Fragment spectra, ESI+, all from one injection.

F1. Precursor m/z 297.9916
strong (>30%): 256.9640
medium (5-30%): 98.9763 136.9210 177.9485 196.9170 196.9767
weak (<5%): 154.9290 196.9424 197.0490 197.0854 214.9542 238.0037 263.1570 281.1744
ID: Reads as inorganic or metal-containing ion. Confidence 0.80. Observed at 1096 s.

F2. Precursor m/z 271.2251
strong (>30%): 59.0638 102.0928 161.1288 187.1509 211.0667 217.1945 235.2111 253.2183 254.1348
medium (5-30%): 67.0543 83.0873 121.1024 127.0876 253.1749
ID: Composition C16H31O3+; not identified further. This scan alone may not settle the call. Observed at 1101 s.

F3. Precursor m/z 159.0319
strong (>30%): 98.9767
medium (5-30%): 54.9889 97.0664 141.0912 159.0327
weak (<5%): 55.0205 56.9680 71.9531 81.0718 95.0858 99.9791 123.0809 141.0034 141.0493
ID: Reads as inorganic or metal-containing ion. This scan alone may not settle the call. Confidence 0.67. Observed at 1106 s.

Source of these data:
Run type: standard
Material: standard lipid mix
Dataset: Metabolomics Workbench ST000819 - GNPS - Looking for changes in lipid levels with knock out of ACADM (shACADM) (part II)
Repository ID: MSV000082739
